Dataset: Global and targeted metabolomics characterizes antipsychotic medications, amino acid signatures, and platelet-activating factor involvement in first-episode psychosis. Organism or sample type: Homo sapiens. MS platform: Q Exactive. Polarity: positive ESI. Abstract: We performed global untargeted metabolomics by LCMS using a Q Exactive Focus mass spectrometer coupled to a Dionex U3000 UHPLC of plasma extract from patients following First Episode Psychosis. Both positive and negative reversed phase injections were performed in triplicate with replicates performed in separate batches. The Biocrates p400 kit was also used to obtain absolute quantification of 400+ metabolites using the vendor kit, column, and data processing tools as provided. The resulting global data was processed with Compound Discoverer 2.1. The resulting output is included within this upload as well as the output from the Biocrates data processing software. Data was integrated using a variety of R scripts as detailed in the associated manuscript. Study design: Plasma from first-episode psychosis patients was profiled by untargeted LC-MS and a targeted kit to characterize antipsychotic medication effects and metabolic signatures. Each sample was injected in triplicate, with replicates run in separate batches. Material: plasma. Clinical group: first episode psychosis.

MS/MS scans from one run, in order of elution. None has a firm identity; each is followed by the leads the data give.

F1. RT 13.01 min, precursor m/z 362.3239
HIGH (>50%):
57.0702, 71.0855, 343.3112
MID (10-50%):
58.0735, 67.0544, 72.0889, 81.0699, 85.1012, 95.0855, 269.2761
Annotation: Low-mass fragments fit 95.0855 C7H11+, 85.1012 C6H13+, 81.0699 C6H9+, 71.0855 C5H11+, 67.0544 C5H7+, 57.0702 C4H9+.

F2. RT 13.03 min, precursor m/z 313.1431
HIGH (>50%):
91.0542 [C7H7+]
MID (10-50%):
65.0387 [C5H5+], 149.0233 [C8H5O3+]
LOW (<10%):
53.0026, 57.0703, 63.0231, 91.9245, 92.0574
Annotation: Likely Benzyl butyl phthalate, CCCCOC(=O)c1ccccc1C(=O)OCc1ccccc1 or a close isomer (C19H20O4, [M+H]+). Likely class: Benzene and substituted derivatives. (p = 0.83).
Ranked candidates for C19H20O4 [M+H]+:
  Benzyl butyl phthalate, CCCCOC(=O)c1ccccc1C(=O)OCc1ccccc1 (0.83)
  other (0.17)

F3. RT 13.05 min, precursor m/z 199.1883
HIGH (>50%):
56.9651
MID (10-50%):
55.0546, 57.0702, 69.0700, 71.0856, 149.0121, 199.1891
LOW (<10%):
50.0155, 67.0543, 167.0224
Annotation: The ion is C12H24NO+. The selected precursor is its M+1 isotope peak.

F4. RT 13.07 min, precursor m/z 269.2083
HIGH (>50%):
57.0702 [C4H9+]
MID (10-50%):
57.9351, 58.0735, 67.0543 [C5H7+], 71.0856 [C5H11+], 81.0699 [C6H9+], 95.0855 [C7H11+], 188.0002, 190.0007, 269.2090 [C14H30NaO3+ precursor]
Annotation: Ion C14H30NaO3+, likely [M+Na]+ of C14H30O3; structure open. (p = 0.75).
Ranked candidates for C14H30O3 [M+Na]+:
  2-(2-decoxyethoxy)ethanol, CCCCCCCCCCOCCOCCO (0.07)
  1-(trioxidanyl)tetradecane, CCCCCCCCCCCCCCOOO (0.04)
  other (0.89)

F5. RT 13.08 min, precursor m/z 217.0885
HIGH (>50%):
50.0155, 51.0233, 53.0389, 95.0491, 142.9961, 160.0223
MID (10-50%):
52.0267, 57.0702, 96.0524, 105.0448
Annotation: Low-mass fragments fit 95.0491 C6H7O+, 57.0702 C4H9+, 53.0389 C4H5+, 51.0233 C4H3+. Tentative formulas, best first: C10H17O3S+ 0.20.

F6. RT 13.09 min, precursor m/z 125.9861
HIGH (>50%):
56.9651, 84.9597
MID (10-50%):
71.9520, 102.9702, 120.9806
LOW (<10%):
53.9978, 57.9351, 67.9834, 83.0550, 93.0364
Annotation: Likely inorganic or metal-containing ion. (p = 0.80)

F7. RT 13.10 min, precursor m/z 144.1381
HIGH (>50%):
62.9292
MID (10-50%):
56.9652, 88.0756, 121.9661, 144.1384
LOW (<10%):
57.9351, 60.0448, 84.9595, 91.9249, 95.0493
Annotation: The ion is C8H18NO+. This scan alone may not settle the call. Much of the strong signal is not assigned to this ion.

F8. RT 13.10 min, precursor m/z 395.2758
HIGH (>50%):
395.2762 [C21H40NaO5+ precursor]
MID (10-50%):
57.0702 [C4H9+], 69.0700 [C5H9+], 74.0059, 97.1013 [C7H13+]
LOW (<10%):
55.0545 [C4H7+], 58.9951, 71.0854 [C5H11+], 120.0112, 184.0737
Annotation: The ion is C21H40NaO5+. Likely class: Glycerolipids. This ion alone may not settle the call. (p = 0.96)

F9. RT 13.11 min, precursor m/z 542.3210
HIGH (>50%):
104.1069 [C5H14NO+]
MID (10-50%):
60.0811 [C3H10N+], 71.0730, 86.0964 [C5H12N+], 146.9820 [C2H5NaO4P+], 483.2490 [C23H41NaO7P+ (C3H9N lost)], 542.3192 [C26H50NNaO7P+ precursor]
LOW (<10%):
67.0544 [C5H7+], 91.9256, 501.1261
Annotation: Ion C26H50NNaO7P+, likely [M+Na]+ of C26H50NO7P; structure open. Likely class: Glycerophospholipids. (p = 0.96)

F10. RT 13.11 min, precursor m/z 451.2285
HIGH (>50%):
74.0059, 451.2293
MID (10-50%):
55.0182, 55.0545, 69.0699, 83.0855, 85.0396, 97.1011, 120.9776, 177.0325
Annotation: Low-mass fragments fit 97.1011 C7H13+, 85.0396 C3H5N2O+, 83.0855 C6H11+, 69.0699 C5H9+, 55.0545 C4H7+, 55.0182 C3H3O+. Tentative formulas, best first: C20H39N2O5S2+ 0.08.

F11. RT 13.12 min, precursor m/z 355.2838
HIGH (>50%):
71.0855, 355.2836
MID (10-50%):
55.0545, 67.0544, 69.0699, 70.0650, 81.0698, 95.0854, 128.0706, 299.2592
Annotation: Low-mass fragments fit 128.0706 C6H10NO2+, 95.0854 C7H11+, 81.0698 C6H9+, 71.0855 C5H11+, 70.0650 C4H8N+, 69.0699 C5H9+, 67.0544 C5H7+, 55.0545 C4H7+. Possible markers: 70.0650 (proline immonium).

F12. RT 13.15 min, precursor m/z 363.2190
HIGH (>50%):
57.0702 [C4H9+], 73.0284 [C3H5O2+], 105.0004 [C3H5O2S+]
MID (10-50%):
55.0182 [C3H3O+], 58.9953 [C2H3S+], 71.0856 [C5H11+], 85.1011 [C6H13+], 177.0214 [C6H9O4S+], 241.2159 [C15H29O2+], 363.2192 [C18H35O5S+ precursor]
Annotation: Tentative composition C18H35O5S+. (p = 0.80).
Ranked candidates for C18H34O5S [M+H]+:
  CCCCCCCCCCCCOC(=O)CCS(=O)CCC(=O)O (in silico) (0.17)
  other (0.83)

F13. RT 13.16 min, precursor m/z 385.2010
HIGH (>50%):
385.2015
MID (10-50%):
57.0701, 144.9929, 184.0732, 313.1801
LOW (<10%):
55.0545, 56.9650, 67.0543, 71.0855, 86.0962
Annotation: Low-mass fragments fit 86.0962 C5H12N+, 71.0855 C5H11+, 67.0543 C5H7+, 57.0701 C4H9+, 55.0545 C4H7+.

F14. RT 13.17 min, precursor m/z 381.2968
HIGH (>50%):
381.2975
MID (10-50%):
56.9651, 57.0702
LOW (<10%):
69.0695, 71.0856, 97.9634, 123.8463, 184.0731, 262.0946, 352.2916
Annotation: The ion is C21H42NaO4+. This ion alone may not settle the call.

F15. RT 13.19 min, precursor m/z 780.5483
HIGH (>50%):
86.0963 [C5H12N+], 184.0731 [C5H15NO4P+]
MID (10-50%):
57.0702 [C4H9+], 67.0542 [C5H7+], 71.0730, 81.0699 [C6H9+], 124.9999 [C2H6O4P+], 146.9818, 597.4839 [C32H70O7P+], 780.5531 [C44H79NO8P+ precursor]
Annotation: Tentatively the lipid PC 36:5 (C44H78NO8P, [M+H]+). (p = 0.68)

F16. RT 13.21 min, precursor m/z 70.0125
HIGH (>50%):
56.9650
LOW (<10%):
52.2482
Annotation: Likely inorganic or metal-containing ion. This scan alone may not settle the call. (p = 0.78)

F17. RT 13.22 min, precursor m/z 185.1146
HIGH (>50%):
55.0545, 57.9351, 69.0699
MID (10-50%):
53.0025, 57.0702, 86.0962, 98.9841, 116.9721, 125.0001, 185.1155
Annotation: Low-mass fragments fit 57.0702 C4H9+.

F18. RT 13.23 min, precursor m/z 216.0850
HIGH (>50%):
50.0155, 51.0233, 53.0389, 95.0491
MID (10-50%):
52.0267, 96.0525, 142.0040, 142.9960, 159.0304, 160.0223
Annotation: Losses from the precursor: C4H8 to 160.0223. Low-mass fragments fit 95.0491 C6H7O+, 53.0389 C4H5+, 51.0233 C4H3+.

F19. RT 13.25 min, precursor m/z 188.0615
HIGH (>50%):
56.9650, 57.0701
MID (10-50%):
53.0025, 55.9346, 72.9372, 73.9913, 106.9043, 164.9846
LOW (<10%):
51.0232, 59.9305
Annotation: No confident match or formula.

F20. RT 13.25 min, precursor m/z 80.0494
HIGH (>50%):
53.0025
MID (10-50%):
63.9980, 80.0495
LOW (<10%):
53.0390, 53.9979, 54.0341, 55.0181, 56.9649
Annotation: The ion is C5H6N+. This scan alone may not settle the call. Much of the strong signal is not assigned to this ion.

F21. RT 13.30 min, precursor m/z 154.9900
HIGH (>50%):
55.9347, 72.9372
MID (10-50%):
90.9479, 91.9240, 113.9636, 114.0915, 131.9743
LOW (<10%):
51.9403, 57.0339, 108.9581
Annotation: Likely inorganic or metal-containing ion. (p = 0.80)

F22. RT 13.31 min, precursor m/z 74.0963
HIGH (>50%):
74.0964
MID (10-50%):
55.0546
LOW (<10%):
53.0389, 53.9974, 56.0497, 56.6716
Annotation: Tentative composition C4H12N+.

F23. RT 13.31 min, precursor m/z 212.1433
HIGH (>50%):
51.0233 [C4H3+], 120.0807 [C8H10N+ (C7H8 lost)], 212.1432 [C15H18N+ precursor]
MID (10-50%):
50.0155 [C4H2+•], 53.0390 [C4H5+], 65.0388 [C5H5+], 66.0465, 92.0495 [C6H6N+], 93.0573 [C6H7N+•], 95.0491
Annotation: [M+H]+ of C15H17N; best candidate, uncertain: N-phenyl-4-propan-2-ylaniline, CC(C)c1ccc(Nc2ccccc2)cc1. Likely class: Benzene and substituted derivatives. (p = 0.61).
Ranked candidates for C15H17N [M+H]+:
  N-phenyl-4-propan-2-ylaniline, CC(C)c1ccc(Nc2ccccc2)cc1 (0.61)
  other (0.39)

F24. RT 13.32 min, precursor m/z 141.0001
HIGH (>50%):
51.0233 [C4H3+ (C2H2O2S lost)], 53.0389 [C4H5+ (C2O2S lost)], 95.0491
MID (10-50%):
50.0155 [C4H2+•], 57.9351, 59.9304, 72.9372, 77.0386 [C6H5+ (O2S lost)], 105.0448
LOW (<10%):
67.9350
Annotation: The ion is C6H5O2S+. Likely class: Benzene and substituted derivatives. (p = 0.99)

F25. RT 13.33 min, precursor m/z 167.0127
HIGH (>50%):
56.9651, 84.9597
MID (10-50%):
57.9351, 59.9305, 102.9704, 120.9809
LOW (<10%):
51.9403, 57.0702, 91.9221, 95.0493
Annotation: Likely inorganic or metal-containing ion. (p = 0.80)

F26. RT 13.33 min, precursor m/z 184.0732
HIGH (>50%):
55.0546 [C4H7+], 57.9350, 69.0699 [C5H9+], 98.9842 [H4O4P+ (C5H11N lost)], 184.0731 [C5H15NO4P+ precursor]
MID (10-50%):
55.9347, 56.9651, 57.0701 [C4H9+], 86.0963 [C5H12N+ (H3PO4 lost)], 116.9718
Annotation: The ion is C5H15NO4P+. This scan alone may not settle the call. (p = 0.96).
Ranked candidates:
  Phosphocholine, C[N+](C)(C)CCOP(=O)([O-])O as [M]+ (0.09)
  trimethyl(1-phosphonooxyethyl)azanium, CC(OP(=O)(O)O)[N+](C)(C)C as [M]+ (0.04)
  other (0.87)

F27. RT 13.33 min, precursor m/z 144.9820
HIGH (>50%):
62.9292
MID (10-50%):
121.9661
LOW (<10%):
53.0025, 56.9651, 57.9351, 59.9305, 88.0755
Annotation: Likely inorganic or metal-containing ion. (p = 0.80)

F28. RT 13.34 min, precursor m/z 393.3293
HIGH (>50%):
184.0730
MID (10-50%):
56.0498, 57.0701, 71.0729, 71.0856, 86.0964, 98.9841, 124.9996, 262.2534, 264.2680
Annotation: Low-mass fragments fit 86.0964 C5H12N+, 71.0856 C5H11+, 57.0701 C4H9+, 56.0498 C3H6N+.

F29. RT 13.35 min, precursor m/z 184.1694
HIGH (>50%):
184.1696 [C11H22NO+ precursor]
MID (10-50%):
55.0546 [C4H7+], 57.0701 [C4H9+], 57.9351, 69.0699 [C5H9+], 86.0963 [C5H12N+ (C6H10O lost)], 98.9842
LOW (<10%):
56.9650, 71.0730, 116.9717
Annotation: Tentative composition C11H22NO+. (p = 0.71)

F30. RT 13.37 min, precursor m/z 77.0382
HIGH (>50%):
51.0233 [C4H3+ (C2H2 lost)]
MID (10-50%):
50.0155 [C4H2+•], 53.0389, 77.0386 [C6H5+ precursor]
LOW (<10%):
50.4065, 52.0267, 52.5959, 53.0026, 61.8557, 72.9377
Annotation: [M+H-H2O]+ of C6H6O; best candidate, uncertain: Phenol, Oc1ccccc1. (p = 0.68).
Ranked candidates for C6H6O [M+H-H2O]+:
  Phenol, Oc1ccccc1 (0.68)
  other (0.32)

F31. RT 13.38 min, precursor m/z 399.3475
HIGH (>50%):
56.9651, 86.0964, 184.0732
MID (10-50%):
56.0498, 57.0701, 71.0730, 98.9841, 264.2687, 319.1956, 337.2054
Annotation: Low-mass fragments fit 86.0964 C5H12N+, 57.0701 C4H9+, 56.0498 C3H6N+.

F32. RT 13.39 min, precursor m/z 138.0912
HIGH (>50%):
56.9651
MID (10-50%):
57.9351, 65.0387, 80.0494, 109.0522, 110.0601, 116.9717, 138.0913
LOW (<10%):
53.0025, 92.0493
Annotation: The ion is C8H12NO+. Much of the strong signal is not assigned to this ion.

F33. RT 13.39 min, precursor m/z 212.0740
HIGH (>50%):
51.0233 [C4H3+], 95.0492 [C6H7O+], 120.0807 [C8H10N+ (C2H4O2S lost)]
MID (10-50%):
50.0154 [C4H2+•], 53.0389 [C4H5+], 65.0387 [C5H5+], 70.0652 [C4H8N+], 93.0573 [C6H7N+•], 141.0001 [C6H5O2S+ (C4H9N lost)], 212.0737 [C10H14NO2S+ precursor]
Annotation: [M+H]+ of C10H13NO2S; best candidate, uncertain: 1-(benzenesulfonyl)pyrrolidine, O=S(=O)(c1ccccc1)N1CCCC1. The call may need more than this one scan. (p = 0.51).
Ranked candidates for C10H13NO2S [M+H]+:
  1-(benzenesulfonyl)pyrrolidine, O=S(=O)(c1ccccc1)N1CCCC1 (0.51)
  other (0.49)

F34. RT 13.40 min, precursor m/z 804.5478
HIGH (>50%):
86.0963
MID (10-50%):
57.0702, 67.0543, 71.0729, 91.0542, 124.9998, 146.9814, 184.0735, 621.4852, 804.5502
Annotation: Low-mass fragments fit 91.0542 C7H7+, 86.0963 C5H12N+, 67.0543 C5H7+, 57.0702 C4H9+. Possible markers: 91.0542 (benzyl or tropylium).
